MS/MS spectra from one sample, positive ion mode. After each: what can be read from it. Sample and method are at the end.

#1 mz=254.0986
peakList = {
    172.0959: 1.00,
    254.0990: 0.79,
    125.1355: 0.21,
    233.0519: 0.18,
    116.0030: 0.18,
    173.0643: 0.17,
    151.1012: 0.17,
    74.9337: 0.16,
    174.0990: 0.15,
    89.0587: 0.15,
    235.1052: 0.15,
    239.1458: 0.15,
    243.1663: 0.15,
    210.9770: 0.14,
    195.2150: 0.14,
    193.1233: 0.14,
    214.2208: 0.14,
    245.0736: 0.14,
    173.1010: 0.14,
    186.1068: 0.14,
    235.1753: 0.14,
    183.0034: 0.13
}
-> Ion formula probably C10H17NNaO5+. Another ion of the same compound would help confirm this. Some main peaks are unassigned, so the spectrum may be mixed. Observed at 126 s.

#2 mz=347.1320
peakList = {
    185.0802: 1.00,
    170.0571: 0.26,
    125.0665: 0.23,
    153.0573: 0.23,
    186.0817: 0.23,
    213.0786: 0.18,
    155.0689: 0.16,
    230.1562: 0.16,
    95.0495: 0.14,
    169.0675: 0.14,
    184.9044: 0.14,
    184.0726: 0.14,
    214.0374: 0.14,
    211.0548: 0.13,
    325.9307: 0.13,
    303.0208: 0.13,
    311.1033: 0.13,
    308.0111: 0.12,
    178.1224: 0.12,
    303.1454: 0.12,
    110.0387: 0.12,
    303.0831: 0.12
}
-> Ion formula probably C15H23O9+. This scan alone may not settle the call. Some main peaks are unassigned, so the spectrum may be mixed. Observed at 134 s.

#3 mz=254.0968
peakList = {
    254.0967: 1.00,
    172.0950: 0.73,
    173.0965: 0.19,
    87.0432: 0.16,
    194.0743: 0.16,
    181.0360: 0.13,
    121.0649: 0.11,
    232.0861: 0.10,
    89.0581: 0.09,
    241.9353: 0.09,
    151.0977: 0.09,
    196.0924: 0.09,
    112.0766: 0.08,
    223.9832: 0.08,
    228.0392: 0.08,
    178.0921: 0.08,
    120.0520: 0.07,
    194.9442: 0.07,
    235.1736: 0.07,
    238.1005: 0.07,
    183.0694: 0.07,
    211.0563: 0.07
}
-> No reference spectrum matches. No confident formula. Neutral losses: C2H4O2 to 194.0743. By mass alone: 87.0432 C4H7O2+. Observed at 153 s.

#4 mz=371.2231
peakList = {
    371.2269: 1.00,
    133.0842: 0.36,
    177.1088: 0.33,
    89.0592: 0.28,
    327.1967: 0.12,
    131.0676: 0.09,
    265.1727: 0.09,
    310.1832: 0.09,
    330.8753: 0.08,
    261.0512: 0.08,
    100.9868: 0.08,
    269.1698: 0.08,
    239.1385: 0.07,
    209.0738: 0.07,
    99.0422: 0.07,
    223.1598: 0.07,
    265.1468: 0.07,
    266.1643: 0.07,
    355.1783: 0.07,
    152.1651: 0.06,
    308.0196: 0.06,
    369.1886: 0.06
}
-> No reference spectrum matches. No confident formula. By mass alone: 89.0592 C4H9O2+. Commonly read as 89.0592 (polyethylene glycol unit), though other structures fit. Observed at 153 s.

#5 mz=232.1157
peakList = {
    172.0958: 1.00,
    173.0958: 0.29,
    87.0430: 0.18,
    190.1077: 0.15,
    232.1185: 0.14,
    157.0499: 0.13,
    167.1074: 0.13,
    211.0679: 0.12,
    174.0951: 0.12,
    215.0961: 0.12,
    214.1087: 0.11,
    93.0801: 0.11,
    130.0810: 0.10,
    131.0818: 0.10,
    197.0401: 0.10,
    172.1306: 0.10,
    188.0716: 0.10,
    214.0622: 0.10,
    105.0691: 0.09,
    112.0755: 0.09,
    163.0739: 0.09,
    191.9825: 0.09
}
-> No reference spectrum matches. No confident formula. Neutral losses: C2H4O2 to 172.0958. By mass alone: 87.0430 C4H7O2+. Observed at 153 s.

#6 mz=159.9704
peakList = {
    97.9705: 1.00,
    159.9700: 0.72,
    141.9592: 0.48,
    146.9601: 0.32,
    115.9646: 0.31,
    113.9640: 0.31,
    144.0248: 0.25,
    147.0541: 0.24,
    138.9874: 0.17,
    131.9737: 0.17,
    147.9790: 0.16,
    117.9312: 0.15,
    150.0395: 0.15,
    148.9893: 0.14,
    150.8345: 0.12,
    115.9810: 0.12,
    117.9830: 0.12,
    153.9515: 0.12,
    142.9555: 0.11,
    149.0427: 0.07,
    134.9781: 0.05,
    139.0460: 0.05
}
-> Ion formula probably C4H2NO4S+. Observed at 601 s.

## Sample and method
Listed for the study as a whole: Homo sapiens, environmental samples
Instrument: maXis
Preparation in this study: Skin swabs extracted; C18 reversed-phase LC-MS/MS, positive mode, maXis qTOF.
Material: DEET insect repellent
Method: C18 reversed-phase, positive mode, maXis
Study: Skin of the Hadza - C18-LC-MS/MS Positive Polarity
Keywords: food, honey, plants, environment
